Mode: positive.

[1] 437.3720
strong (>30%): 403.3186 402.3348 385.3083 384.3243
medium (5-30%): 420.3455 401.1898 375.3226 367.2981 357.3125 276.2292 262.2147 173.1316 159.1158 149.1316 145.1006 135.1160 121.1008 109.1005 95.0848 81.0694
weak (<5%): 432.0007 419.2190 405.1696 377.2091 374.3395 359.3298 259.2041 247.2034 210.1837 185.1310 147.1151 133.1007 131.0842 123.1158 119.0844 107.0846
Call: Precursor loses H2O + NH3 to 402.3348. Fragments with one fitting formula: 173.1316 C13H17+, 159.1158 C12H15+, 149.1316 C11H17+, 145.1006 C11H13+, 135.1160 C10H15+, 121.1008 C9H13+, 109.1005 C8H13+, 95.0848 C7H11+, 81.0694 C6H9+. Tentative formulas, best first: C26H49N2O3+ 0.46. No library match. Observed at 567 s.

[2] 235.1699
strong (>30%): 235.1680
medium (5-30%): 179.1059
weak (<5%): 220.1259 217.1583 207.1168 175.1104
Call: Tentative composition C15H23O2+. A better scan would help confirm this. Observed at 568 s.
Annotated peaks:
  235.1680 = C15H23O2+ precursor
  217.1583 = C15H21O+ (loss of H2O)
  179.1059 = C11H15O2+ (loss of C4H8)
  175.1104 = C12H15O+ (loss of C3H8O)

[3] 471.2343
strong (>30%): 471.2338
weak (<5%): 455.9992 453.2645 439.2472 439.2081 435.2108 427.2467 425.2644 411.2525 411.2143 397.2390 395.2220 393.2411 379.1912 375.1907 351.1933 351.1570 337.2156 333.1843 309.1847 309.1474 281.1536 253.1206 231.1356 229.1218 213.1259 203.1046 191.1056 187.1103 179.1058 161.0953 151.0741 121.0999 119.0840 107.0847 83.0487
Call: Tentative composition C25H36NaO7+. Observed at 560 s.
Annotated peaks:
  471.2338 = C25H36NaO7+ precursor
  439.2081 = C24H32NaO6+ (loss of CH4O)
  411.2143 = C25H31O5+ (loss of H5NaO2)
  351.1933 = C23H27O3+
  351.1570 = C22H23O4+
  337.2156 = C23H29O2+
  333.1843 = C23H25O2+
  309.1847 = C21H25O2+
  281.1536 = C19H21O2+
  253.1206 = C17H17O2+
  229.1218 = C15H17O2+
  213.1259 = C15H17O+
  191.1056 = C12H15O2+
  187.1103 = C13H15O+
  179.1058 = C11H15O2+
  161.0953 = C11H13O+
  151.0741 = C9H11O2+
  121.0999 = C9H13+
  119.0840 = C9H11+
  107.0847 = C8H11+
  83.0487 = C5H7O+

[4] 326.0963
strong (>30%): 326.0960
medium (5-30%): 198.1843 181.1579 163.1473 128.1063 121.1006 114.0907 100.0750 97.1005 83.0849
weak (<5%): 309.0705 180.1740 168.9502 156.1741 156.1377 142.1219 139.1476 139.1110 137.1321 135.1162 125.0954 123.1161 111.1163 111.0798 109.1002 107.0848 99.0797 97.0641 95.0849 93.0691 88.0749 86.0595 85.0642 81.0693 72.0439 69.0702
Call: Fragments with one fitting formula: 128.1063 C7H14NO+, 125.0954 C8H13O+, 123.1161 C9H15+, 121.1006 C9H13+, 114.0907 C6H12NO+, 111.0798 C7H11O+, 109.1002 C8H13+, 107.0848 C8H11+, 100.0750 C5H10NO+, 97.1005 C7H13+, 97.0641 C6H9O+, 95.0849 C7H11+, 93.0691 C7H9+, 86.0595 C4H8NO+, 83.0849 C6H11+, 81.0693 C6H9+, 72.0439 C3H6NO+, 69.0702 C5H9+. Formula: undetermined. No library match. Observed at 558 s.

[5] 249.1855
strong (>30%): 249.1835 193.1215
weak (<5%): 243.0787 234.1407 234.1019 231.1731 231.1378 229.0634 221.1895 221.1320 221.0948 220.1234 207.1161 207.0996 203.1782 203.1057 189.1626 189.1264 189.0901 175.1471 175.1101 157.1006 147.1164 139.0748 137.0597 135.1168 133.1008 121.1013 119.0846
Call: Tentative composition C16H25O2+. A better scan would help confirm this. Observed at 569 s.
Ranked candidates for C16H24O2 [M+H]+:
  3',5'-Bis(tert-butyl)-4'-hydroxyacetophenone, CC(=O)c1cc(C(C)(C)C)c(O)c(C(C)(C)C)c1, p=0.07
  2,2,4,5-tetramethyl-8-propyl-3,4-dihydrochromen-7-ol, CCCc1c(O)cc(C)c2c1OC(C)(C)CC2C, p=0.04
  not listed, p=0.89
Annotated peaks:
  249.1835 = C16H25O2+ precursor
  221.1895 = C15H25O+ (loss of CO)
  203.1782 = C15H23+ (loss of CH2O2)
  193.1215 = C12H17O2+ (loss of C4H8)
  189.1264 = C13H17O+ (loss of C3H8O)

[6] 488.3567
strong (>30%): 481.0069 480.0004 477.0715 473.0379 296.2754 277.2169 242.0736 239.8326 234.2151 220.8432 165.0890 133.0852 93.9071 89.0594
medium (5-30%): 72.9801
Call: Composition C26H50NO7+; not identified further. A better scan would help confirm this. Observed at 576 s.

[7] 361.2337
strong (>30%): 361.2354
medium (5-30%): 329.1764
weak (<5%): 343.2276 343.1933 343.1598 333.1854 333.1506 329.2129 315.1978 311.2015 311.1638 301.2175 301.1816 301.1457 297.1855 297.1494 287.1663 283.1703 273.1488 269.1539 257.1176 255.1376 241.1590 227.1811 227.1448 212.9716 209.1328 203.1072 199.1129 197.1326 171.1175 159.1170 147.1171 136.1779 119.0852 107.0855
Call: Fragments with one fitting formula: 119.0852 C9H11+, 107.0855 C8H11+. Formula: undetermined. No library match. Observed at 578 s.

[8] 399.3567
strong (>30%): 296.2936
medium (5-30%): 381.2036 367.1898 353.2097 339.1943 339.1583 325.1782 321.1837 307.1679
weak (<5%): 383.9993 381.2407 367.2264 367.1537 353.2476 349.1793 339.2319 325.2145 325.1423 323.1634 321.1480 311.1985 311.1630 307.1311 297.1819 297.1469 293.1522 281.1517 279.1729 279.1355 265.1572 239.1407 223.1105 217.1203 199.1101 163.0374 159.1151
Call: [M+H]+ of C23H46N2O3; a weak lead is pendecamaine, CCCCCCCCCCCCCCCC(=O)NCCC[N+](C)(C)CC(=O)[O-] or something close to it. Class: Carboxylic acids and derivatives. Observed at 555 s.
Ranked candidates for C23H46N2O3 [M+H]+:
  pendecamaine, CCCCCCCCCCCCCCCC(=O)NCCC[N+](C)(C)CC(=O)[O-], p=0.60
  not listed, p=0.40
Annotated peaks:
  296.2936 = C19H38NO+

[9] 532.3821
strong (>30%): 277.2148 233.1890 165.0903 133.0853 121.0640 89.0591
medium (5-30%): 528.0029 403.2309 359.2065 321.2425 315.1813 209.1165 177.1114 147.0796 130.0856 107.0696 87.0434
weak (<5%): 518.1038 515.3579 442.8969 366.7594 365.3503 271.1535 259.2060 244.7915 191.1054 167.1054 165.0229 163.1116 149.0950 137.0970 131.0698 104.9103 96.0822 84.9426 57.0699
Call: [M+NH4]+ of C28H50O8, probably CC(C)(C)CC(C)(C)c1ccc(OCCOCCOCCOCCOCCOCCOCCO)cc1. Class: Benzene and substituted derivatives. Observed at 574 s.
Ranked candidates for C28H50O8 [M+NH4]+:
  CC(C)(C)CC(C)(C)c1ccc(OCCOCCOCCOCCOCCOCCOCCO)cc1, p=0.74
  not listed, p=0.26
Annotated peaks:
  403.2309 = C20H35O8+ from *c1ccc(OCCOCCOCCOCCOCCOCCOCCO)cc1
  277.2148 = C18H29O2+ from *CCOCCOc1ccc(C(C)(C)CC(C)(C)C)cc1
  233.1890 = C16H25O+ from *CCOc1ccc(C(C)(C)CC(C)(C)C)cc1
  209.1165 = C12H17O3+
  191.1054 = C12H15O2+
  165.0903 = C10H13O2+
  147.0796 = C10H11O+
  131.0698 = C6H11O3+
  121.0640 = C8H9O+
  107.0696 = C4H11O3+ from *OCCOCCO
  87.0434 = C4H7O2+
  57.0699 = C4H9+ from *C(C)(C)C

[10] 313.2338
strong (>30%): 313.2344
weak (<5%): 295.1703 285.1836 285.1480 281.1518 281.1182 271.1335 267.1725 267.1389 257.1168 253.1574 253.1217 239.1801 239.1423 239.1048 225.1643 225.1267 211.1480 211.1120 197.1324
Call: Tentative composition C16H34NaO4+. Another ion of the same compound would help confirm this. Observed at 572 s.

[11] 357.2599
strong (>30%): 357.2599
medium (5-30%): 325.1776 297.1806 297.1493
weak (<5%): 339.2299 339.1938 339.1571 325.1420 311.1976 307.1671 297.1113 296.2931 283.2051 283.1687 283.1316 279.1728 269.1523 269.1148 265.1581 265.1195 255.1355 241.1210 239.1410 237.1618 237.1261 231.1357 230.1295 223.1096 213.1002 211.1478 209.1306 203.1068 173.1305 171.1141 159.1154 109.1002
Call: Composition C18H38NaO5+; not identified further. Another ion of the same compound would help confirm this. Observed at 572 s.

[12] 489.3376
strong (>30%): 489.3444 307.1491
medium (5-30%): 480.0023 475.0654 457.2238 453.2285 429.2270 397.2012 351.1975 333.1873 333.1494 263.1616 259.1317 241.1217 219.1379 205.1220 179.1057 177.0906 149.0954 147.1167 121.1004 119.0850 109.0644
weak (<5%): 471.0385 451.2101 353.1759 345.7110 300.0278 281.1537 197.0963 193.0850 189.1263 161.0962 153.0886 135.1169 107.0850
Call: Fragments with one fitting formula: 149.0954 C10H13O+, 147.1167 C11H15+, 135.1169 C10H15+, 121.1004 C9H13+, 119.0850 C9H11+, 109.0644 C7H9O+, 107.0850 C8H11+. Formula: undetermined. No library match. Observed at 569 s.

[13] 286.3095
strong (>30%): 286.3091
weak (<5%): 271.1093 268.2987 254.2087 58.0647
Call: Likely formula C18H39NO ([M+H]+, ion C18H40NO+). Observed at 557 s.
Annotated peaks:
  286.3091 = C18H40NO+ precursor
  268.2987 = C18H38N+ (loss of H2O)
  58.0647 = C3H8N+

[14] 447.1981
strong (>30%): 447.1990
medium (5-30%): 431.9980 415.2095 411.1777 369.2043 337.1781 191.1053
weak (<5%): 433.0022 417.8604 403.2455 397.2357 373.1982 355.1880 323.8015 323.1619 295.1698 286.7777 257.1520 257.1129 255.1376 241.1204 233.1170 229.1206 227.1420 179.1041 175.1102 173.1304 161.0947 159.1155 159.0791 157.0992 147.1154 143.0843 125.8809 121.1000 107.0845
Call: Tentative composition C22H32NaO8+. Observed at 568 s.
Annotated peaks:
  447.1990 = C22H32NaO8+ precursor
  323.1619 = C21H23O3+
  257.1520 = C17H21O2+
  257.1129 = C14H18NaO3+
  255.1376 = C17H19O2+
  241.1204 = C16H17O2+
  233.1170 = C14H17O3+
  229.1206 = C15H17O2+
  227.1420 = C16H19O+
  191.1053 = C12H15O2+
  179.1041 = C9H16NaO2+
  175.1102 = C12H15O+
  161.0947 = C11H13O+
  159.1155 = C12H15+
  159.0791 = C11H11O+
  147.1154 = C11H15+
  143.0843 = C11H11+
  121.1000 = C9H13+
  107.0845 = C8H11+

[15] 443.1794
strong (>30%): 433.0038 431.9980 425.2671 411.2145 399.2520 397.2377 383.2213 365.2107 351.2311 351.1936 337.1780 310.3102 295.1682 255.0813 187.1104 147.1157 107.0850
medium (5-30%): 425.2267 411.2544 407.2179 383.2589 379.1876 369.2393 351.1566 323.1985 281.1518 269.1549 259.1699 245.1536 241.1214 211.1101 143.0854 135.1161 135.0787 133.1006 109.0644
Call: Fragments with one fitting formula: 147.1157 C11H15+, 143.0854 C11H11+, 135.1161 C10H15+, 133.1006 C10H13+, 109.0644 C7H9O+, 107.0850 C8H11+. Formula: undetermined. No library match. Observed at 581 s.

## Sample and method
Source given for the study: environmental samples
MS platform: Q Exactive
This injection: material: deep seawater dissolved organic matter; setting: Eastern Tropical North Pacific, deep water (>500 m)
Title: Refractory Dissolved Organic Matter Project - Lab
Keywords: dissolved organic matter
Accession: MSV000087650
